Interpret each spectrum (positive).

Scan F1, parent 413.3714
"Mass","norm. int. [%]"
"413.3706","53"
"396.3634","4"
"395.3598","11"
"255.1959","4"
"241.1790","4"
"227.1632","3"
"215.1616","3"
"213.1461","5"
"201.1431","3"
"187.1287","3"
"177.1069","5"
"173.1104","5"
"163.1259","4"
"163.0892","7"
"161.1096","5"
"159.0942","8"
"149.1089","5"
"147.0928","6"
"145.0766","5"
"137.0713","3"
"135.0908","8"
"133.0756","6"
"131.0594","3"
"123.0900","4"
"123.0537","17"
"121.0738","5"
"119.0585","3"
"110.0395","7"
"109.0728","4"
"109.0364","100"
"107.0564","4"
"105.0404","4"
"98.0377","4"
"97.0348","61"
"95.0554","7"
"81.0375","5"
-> Neutral losses: H2O to 395.3598. Fragments with one fitting formula: 133.0756 C8H9N2+. No confident formula. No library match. Elutes at 8.1 min.

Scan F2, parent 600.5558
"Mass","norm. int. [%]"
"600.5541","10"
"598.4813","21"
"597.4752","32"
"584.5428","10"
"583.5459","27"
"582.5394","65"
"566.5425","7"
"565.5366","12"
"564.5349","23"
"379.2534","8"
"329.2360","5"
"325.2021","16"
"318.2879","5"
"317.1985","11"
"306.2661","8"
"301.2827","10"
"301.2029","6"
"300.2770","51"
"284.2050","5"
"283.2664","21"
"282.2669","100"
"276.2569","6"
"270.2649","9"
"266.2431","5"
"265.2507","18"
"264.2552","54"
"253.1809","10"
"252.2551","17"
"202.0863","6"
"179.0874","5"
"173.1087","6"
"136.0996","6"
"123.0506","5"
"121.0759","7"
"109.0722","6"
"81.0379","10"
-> Neutral losses: 2 H2O to 564.5349. Fragments with one fitting formula: 121.0759 C7H9N2+. No confident formula. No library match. Elutes at 8.1 min.

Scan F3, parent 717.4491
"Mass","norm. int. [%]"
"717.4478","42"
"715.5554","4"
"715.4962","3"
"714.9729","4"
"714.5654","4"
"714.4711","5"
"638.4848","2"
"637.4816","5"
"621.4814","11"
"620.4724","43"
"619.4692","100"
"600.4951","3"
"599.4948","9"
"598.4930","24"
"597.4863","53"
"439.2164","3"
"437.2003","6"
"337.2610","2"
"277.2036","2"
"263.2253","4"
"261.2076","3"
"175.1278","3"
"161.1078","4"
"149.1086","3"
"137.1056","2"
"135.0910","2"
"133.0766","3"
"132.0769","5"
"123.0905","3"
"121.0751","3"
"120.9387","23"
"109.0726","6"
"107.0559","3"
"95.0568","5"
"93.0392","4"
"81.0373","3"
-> Neutral losses: H3PO4 to 619.4692. Likely the lipid PA 36:5 (C39H67O8P, [M+Na]+). (p = 0.81). Elutes at 7.9 min.

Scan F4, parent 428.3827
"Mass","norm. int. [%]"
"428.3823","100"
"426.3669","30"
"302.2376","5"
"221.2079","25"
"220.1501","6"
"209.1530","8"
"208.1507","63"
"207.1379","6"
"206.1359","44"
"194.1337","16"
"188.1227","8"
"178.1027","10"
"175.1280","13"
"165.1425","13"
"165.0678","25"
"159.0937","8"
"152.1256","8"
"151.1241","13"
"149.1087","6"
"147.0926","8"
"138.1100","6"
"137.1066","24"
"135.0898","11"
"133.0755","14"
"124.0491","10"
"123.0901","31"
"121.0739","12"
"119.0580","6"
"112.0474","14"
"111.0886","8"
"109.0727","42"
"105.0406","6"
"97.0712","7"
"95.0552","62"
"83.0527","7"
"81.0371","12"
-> Fragments with one fitting formula: 137.1066 C8H13N2+, 133.0755 C8H9N2+. No confident formula. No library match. Elutes at 7.9 min.

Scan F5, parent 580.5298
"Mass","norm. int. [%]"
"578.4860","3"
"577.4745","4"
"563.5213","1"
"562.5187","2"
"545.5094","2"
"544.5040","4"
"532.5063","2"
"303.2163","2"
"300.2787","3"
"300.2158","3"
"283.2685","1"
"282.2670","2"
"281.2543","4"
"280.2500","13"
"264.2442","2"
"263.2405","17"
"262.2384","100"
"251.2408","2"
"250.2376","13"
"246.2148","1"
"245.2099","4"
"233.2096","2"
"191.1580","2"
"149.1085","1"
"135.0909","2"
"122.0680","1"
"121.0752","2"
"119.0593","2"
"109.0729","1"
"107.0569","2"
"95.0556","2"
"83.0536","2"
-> Tentative formulas, best first: C36H70NO4+, score 0.86. The first would be C36H69NO4 as [M+H]+. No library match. Elutes at 8.0 min.

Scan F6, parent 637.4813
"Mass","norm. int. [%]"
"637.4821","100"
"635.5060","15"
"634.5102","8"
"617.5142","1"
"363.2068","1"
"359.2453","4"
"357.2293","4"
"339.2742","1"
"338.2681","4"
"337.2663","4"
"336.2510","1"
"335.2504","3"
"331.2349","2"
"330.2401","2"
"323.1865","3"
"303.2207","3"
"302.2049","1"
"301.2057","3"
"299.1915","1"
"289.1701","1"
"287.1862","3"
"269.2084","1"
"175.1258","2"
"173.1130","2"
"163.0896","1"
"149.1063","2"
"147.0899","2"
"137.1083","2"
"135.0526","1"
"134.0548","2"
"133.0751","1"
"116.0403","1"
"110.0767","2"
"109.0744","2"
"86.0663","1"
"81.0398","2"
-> Fragments with one fitting formula: 133.0751 C8H9N2+. No confident formula. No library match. Elutes at 8.0 min.

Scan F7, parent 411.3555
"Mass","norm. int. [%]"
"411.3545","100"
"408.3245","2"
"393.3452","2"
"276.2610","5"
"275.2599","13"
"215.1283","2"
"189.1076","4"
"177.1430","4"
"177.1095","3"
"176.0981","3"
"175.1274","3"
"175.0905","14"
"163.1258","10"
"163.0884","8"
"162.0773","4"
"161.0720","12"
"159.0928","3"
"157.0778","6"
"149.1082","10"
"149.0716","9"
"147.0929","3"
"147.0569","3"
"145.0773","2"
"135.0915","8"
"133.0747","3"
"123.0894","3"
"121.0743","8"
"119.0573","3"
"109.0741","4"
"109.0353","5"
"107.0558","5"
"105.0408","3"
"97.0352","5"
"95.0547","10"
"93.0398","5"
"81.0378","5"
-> Neutral losses: H2O to 393.3452. Fragments with one fitting formula: 135.0915 C8H11N2+. No confident formula. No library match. Elutes at 7.9 min.

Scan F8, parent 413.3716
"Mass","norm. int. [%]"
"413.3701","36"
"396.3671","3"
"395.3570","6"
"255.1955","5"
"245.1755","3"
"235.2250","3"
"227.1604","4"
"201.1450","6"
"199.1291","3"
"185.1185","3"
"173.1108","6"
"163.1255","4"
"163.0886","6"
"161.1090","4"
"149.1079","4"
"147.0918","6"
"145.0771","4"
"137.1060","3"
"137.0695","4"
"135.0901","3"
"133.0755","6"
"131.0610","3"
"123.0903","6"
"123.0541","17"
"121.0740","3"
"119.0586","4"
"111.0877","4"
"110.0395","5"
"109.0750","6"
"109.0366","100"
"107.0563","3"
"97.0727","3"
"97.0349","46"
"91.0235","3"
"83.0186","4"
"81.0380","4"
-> Fragments with one fitting formula: 147.0918 C9H11N2+, 133.0755 C8H9N2+. No confident formula. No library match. Elutes at 8.2 min.

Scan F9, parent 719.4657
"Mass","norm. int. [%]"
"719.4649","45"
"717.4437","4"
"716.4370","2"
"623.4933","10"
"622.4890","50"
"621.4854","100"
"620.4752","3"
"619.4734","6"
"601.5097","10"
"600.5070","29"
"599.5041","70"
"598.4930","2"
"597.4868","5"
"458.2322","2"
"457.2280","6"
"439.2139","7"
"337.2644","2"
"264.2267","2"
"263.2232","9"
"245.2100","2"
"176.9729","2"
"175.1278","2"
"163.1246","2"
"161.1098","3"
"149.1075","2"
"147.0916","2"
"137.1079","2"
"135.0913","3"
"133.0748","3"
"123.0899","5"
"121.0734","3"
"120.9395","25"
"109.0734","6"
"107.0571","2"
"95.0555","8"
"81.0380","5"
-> Neutral losses: H3PO4 to 621.4854. Tentatively the lipid PA 36:4 (C39H69O8P, [M+Na]+). (p = 0.51). Elutes at 8.1 min.

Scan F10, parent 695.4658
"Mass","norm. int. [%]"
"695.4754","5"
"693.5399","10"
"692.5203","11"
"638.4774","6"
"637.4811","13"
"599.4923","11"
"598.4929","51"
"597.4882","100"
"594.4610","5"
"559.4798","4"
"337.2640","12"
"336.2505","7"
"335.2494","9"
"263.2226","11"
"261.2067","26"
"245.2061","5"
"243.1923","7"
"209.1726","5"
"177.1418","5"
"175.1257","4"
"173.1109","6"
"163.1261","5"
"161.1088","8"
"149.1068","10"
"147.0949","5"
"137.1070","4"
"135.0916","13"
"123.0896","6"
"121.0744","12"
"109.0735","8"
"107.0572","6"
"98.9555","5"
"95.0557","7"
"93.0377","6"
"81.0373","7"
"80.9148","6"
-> Neutral losses: H3PO4 to 597.4882. Likely the lipid PA 34:2 (C37H69O8P, [M+Na]+). This scan alone may not settle the call. (p = 0.89). Elutes at 7.9 min.

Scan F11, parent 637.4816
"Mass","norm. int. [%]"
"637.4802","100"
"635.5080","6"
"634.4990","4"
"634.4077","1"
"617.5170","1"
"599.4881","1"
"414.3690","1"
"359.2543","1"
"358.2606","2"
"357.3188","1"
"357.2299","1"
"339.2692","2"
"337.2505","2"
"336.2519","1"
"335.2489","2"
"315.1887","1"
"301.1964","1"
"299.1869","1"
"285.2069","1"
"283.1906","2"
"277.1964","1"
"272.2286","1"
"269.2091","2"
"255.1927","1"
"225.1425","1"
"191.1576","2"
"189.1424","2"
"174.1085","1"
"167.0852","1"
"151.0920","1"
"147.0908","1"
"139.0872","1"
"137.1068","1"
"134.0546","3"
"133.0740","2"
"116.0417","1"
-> Fragments with one fitting formula: 147.0908 C9H11N2+, 139.0872 C7H11N2O+, 137.1068 C8H13N2+. No confident formula. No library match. Elutes at 7.9 min.

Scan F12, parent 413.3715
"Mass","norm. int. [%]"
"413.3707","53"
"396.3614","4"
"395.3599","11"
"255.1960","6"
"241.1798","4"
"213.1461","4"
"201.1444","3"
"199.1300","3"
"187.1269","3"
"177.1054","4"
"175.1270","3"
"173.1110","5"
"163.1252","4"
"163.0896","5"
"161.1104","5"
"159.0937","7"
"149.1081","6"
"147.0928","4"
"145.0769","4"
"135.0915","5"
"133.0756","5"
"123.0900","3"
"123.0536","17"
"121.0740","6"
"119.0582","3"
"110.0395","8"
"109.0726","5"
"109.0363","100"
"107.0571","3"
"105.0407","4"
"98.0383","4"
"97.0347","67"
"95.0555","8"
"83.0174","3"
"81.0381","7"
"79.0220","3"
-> Neutral losses: H2O to 395.3599. Fragments with one fitting formula: 135.0915 C8H11N2+. No confident formula. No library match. Elutes at 8.1 min.

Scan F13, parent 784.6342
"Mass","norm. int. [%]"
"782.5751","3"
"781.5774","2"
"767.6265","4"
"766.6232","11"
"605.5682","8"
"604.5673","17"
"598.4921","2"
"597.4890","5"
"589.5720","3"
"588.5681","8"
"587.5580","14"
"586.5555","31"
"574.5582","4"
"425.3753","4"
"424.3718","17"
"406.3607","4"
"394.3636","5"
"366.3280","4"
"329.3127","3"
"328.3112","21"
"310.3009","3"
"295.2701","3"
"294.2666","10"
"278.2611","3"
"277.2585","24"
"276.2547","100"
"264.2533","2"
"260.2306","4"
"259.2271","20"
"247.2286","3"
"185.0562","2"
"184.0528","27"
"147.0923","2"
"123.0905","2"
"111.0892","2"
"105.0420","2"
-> Neutral losses: H2O to 766.6232, C6H12O6 to 604.5673. No confident formula. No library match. Elutes at 8.1 min.

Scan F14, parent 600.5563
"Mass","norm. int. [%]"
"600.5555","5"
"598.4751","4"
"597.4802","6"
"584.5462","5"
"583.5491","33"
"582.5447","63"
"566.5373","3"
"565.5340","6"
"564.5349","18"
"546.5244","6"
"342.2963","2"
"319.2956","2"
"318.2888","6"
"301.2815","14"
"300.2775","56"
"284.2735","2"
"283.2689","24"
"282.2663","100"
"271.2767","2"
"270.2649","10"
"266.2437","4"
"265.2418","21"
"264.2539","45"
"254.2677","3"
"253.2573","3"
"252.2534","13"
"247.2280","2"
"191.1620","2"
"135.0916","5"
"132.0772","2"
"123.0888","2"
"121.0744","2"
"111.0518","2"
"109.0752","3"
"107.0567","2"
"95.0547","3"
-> Neutral losses: H2O to 582.5447, 2 H2O to 564.5349. Fragments with one fitting formula: 135.0916 C8H11N2+. No confident formula. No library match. Elutes at 8.0 min.

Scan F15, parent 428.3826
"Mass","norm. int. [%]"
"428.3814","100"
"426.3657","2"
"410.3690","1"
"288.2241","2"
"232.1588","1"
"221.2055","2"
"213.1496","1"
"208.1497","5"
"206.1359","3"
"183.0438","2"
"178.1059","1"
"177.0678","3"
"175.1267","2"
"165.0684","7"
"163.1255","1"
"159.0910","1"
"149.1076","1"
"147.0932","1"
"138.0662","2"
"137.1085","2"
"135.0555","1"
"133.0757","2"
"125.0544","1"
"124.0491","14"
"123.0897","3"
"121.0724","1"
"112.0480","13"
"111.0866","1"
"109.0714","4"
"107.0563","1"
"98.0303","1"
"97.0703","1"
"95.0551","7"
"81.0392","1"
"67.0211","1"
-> Fragments with one fitting formula: 159.0910 C10H11N2+, 149.1076 C9H13N2+, 138.0662 C6H8N3O+, 133.0757 C8H9N2+. No confident formula. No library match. Elutes at 7.9 min.

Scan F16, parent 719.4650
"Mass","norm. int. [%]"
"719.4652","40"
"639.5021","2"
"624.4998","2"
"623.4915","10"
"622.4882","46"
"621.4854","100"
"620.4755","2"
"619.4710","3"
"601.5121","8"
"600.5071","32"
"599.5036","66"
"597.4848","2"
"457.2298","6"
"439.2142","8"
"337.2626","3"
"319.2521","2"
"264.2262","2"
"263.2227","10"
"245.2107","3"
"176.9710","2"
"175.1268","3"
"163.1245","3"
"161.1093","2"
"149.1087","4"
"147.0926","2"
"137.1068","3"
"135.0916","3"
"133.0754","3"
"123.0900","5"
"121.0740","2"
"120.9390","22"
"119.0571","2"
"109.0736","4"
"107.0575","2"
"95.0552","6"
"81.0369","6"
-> Neutral losses: H3PO4 to 621.4854. Tentatively the lipid PA 36:4 (C39H69O8P, [M+Na]+). (p = 0.51). Elutes at 8.2 min.

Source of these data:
Species: Asterophora lycoperdoides
Mass spectrometer: impact HD
Study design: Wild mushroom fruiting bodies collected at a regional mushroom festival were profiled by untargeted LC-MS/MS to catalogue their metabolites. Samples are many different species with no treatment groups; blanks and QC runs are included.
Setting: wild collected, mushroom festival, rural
Extract: methanol
Material: mushroom fruiting body tissue
Project: Mount Pisgah Mushrooms 2019 Samples
Keywords: Mushrooms, Mount Pisgah
